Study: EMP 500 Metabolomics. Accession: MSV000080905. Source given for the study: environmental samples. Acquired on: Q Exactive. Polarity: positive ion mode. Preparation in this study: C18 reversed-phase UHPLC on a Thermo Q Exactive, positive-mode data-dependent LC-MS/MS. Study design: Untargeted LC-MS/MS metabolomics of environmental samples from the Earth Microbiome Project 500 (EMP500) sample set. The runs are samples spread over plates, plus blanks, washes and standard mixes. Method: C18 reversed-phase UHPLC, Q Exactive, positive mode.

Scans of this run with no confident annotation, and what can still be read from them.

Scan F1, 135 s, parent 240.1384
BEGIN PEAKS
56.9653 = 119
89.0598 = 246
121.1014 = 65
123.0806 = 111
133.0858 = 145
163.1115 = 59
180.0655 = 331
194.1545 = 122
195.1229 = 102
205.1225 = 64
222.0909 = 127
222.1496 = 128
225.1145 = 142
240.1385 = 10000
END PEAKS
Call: Best ion formula, uncertain: C16H18NO+. May be an in-source fragment.

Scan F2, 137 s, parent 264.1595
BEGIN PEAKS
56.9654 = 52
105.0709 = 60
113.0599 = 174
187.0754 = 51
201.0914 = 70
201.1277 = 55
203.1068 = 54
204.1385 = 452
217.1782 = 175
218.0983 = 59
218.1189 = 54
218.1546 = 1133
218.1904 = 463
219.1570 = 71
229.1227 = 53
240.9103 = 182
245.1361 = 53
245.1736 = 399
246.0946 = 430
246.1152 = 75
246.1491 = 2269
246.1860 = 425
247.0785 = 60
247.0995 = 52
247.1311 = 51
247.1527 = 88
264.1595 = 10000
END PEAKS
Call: Likely formula C15H21NO3 ([M+H]+, ion C15H22NO3+).
Assigned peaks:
  264.1595: precursor
  246.1491: C15H20NO2+ (loss of H2O)
  218.1546: C14H20NO+ (loss of CH2O2)
  204.1385: C13H18NO+ (loss of C2H4O2)
  113.0599: C6H9O2+

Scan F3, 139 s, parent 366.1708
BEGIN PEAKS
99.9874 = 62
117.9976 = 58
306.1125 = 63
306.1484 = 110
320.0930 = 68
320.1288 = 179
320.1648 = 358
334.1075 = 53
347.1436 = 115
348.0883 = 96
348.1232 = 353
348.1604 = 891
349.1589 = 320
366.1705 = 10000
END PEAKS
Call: Mass differences fit H2O to 348.1604, CH2O2 to 320.1648, C2H6O to 320.1288, C2H4O2 to 306.1484.

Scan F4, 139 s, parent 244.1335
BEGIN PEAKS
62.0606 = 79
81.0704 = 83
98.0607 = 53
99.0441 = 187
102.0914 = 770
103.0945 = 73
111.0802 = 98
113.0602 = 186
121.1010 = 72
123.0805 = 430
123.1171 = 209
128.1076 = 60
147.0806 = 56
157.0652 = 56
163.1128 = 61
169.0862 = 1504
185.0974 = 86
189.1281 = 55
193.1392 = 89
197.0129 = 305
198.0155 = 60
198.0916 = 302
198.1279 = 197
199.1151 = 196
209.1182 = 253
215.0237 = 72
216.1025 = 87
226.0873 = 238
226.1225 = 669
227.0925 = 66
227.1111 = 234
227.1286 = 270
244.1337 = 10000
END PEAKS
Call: Likely formula C15H17NO2 ([M+H]+, ion C15H18NO2+).

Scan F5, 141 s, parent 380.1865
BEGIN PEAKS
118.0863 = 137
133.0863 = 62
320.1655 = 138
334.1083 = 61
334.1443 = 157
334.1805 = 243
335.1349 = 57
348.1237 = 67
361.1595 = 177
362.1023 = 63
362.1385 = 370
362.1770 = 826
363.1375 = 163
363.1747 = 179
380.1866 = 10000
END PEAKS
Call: Best ion formula, uncertain: C23H26NO4+.
Assigned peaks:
  380.1866: precursor
  362.1770: C23H24NO3+ (loss of H2O)
  334.1805: C22H24NO2+ (loss of CH2O2)
  334.1443: C21H20NO3+ (loss of C2H6O)
  320.1655: C21H22NO2+ (loss of C2H4O2)
  118.0863: C5H12NO2+

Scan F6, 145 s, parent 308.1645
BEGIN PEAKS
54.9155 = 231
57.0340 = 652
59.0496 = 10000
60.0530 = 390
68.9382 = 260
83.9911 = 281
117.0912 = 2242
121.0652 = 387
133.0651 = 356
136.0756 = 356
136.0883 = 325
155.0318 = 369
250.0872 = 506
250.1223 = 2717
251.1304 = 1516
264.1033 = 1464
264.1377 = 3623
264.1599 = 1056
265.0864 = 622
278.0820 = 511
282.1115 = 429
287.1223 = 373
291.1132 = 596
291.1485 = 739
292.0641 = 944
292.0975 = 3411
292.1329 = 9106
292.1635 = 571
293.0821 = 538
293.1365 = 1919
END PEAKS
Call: Likely formula C20H21NO2 ([M+H]+, ion C20H22NO2+). Class: Isoquinolines and derivatives.
Candidates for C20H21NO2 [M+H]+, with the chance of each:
  Moxaverine, CCc1cc2cc(OC)c(OC)cc2c(Cc2ccccc2)n1: 50%
  other: 50%
Assigned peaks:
  292.1329: C19H18NO2+ (loss of CH4)
  264.1377: C18H18NO+ (loss of C2H4O)
  264.1033: C17H14NO2+ (loss of C3H8)
  251.1304: C17H17NO+•
  250.1223: C17H16NO+ (loss of C3H6O)
  250.0872: C16H12NO2+ (loss of C4H10)
  117.0912: C6H13O2+
  59.0496: C3H7O+
  57.0340: C3H5O+

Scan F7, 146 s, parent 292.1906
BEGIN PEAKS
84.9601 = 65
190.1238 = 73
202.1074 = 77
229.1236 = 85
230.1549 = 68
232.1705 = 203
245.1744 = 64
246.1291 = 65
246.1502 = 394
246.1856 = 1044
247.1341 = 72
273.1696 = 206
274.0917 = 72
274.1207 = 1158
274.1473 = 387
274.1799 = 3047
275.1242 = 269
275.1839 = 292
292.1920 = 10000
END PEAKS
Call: Likely formula C17H25NO3 ([M+H]+, ion C17H26NO3+).
Assigned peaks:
  292.1920: precursor
  274.1799: C17H24NO2+ (loss of H2O)
  246.1856: C16H24NO+ (loss of CH2O2)
  246.1502: C15H20NO2+ (loss of C2H6O)
  232.1705: C15H22NO+ (loss of C2H4O2)

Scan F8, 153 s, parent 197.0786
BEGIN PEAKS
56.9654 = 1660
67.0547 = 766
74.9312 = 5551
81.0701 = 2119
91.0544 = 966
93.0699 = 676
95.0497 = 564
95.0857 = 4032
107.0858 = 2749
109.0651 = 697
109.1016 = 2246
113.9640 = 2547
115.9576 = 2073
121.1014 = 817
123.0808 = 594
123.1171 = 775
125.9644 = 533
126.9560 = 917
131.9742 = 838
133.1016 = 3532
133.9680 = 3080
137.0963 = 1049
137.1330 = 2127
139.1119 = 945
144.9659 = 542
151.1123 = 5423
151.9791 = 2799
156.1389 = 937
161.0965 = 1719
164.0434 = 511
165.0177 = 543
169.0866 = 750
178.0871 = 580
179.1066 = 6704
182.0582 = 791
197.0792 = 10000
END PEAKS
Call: Best ion formula, uncertain: C8H14NaO4+. This ion alone may not settle the call.

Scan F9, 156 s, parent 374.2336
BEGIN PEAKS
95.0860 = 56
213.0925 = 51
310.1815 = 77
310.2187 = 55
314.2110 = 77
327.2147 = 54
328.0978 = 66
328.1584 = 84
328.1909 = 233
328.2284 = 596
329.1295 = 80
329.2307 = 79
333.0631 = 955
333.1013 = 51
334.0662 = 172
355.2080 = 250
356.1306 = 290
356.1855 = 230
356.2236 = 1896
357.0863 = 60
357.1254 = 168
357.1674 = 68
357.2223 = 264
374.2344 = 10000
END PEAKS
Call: Best ion formula, uncertain: C22H32NO4+.
Assigned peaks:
  374.2344: precursor
  356.2236: C22H30NO3+ (loss of H2O)
  328.2284: C21H30NO2+ (loss of CH2O2)
  328.1909: C20H26NO3+ (loss of C2H6O)
  314.2110: C20H28NO2+ (loss of C2H4O2)
  310.1815: C20H24NO2+ (loss of C2H8O2)

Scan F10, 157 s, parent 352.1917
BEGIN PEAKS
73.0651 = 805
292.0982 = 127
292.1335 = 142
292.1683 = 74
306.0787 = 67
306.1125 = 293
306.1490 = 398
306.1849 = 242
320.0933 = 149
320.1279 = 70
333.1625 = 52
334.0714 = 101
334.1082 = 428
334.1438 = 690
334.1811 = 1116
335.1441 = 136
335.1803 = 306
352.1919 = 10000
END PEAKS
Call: Best ion formula, uncertain: C22H26NO3+.
Assigned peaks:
  352.1919: precursor
  334.1811: C22H24NO2+ (loss of H2O)
  306.1849: C21H24NO+ (loss of CH2O2)
  306.1490: C20H20NO2+ (loss of C2H6O)
  292.1683: C20H22NO+ (loss of C2H4O2)
  292.1335: C19H18NO2+ (loss of C3H8O)
  73.0651: C4H9O+

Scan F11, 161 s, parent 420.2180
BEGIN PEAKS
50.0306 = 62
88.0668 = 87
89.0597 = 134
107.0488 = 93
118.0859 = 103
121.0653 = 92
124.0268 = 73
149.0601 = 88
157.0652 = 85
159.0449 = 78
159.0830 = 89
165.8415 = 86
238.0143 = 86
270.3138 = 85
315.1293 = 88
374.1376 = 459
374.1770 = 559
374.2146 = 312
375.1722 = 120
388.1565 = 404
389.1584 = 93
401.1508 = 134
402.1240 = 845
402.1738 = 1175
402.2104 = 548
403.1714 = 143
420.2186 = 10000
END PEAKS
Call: Mass differences fit CH2O2 to 374.2146, C2H6O to 374.1770. Low-mass fragments fit 121.0653 C8H9O+, 118.0859 C5H12NO2+, 89.0597 C4H9O2+.

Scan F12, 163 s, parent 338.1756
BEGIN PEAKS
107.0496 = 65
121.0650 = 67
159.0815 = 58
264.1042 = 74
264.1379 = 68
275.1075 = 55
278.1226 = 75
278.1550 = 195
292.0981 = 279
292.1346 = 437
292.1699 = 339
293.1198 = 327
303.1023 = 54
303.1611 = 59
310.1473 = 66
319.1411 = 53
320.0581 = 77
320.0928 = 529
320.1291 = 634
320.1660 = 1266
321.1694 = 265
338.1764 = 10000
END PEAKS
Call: Best ion formula, uncertain: C21H24NO3+.
Assigned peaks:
  338.1764: precursor
  320.1660: C21H22NO2+ (loss of H2O)
  292.1699: C20H22NO+ (loss of CH2O2)
  292.1346: C19H18NO2+ (loss of C2H6O)
  278.1550: C19H20NO+ (loss of C2H4O2)
  275.1075: C19H15O2+ (loss of C2H9NO)
  264.1379: C18H18NO+ (loss of C3H6O2)
  159.0815: C11H11O+
  121.0650: C8H9O+
  107.0496: C7H7O+

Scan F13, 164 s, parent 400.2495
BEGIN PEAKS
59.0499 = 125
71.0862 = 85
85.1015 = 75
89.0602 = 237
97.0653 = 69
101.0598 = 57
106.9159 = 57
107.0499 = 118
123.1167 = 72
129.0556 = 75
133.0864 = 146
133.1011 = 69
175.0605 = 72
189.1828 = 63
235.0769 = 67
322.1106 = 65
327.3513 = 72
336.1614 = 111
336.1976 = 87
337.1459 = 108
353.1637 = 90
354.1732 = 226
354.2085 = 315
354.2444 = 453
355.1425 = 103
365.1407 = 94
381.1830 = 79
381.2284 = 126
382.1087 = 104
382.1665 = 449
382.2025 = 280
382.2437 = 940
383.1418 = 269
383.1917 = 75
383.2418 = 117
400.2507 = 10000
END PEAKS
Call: Best ion formula, uncertain: C24H34NO4+.

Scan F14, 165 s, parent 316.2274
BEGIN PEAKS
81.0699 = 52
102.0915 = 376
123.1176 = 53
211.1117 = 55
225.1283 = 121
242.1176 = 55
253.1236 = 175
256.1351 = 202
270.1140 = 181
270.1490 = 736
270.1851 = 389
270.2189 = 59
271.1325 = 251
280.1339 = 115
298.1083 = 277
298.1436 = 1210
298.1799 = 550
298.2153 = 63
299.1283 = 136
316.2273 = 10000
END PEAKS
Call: Best ion formula, uncertain: C20H30NO2+.

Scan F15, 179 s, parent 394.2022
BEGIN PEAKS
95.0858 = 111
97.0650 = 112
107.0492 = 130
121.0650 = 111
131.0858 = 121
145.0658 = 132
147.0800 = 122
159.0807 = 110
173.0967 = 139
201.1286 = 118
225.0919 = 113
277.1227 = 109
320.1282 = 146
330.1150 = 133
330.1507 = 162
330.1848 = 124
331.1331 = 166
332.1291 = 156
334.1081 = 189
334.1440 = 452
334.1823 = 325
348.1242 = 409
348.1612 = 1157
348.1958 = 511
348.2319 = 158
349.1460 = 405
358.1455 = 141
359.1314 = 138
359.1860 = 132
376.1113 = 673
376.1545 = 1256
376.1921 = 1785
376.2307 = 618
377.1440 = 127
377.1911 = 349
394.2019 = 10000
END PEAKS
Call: Mass differences fit H2O to 376.1921, C2H7N to 349.1460, CH2O2 to 348.1958, C2H6O to 348.1612. Low-mass fragments fit 131.0858 C10H11+, 95.0858 C7H11+.

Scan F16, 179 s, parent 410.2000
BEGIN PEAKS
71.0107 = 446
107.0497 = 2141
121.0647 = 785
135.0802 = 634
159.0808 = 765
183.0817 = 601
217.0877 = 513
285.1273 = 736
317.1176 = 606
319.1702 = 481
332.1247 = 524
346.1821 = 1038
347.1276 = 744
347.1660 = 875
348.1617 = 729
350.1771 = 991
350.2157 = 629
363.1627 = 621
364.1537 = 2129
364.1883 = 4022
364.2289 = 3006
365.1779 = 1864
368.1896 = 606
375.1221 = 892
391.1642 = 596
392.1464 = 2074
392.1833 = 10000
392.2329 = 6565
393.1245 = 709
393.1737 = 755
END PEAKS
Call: Mass differences fit CH3NO to 365.1779. Low-mass fragments fit 107.0497 C7H7O+.
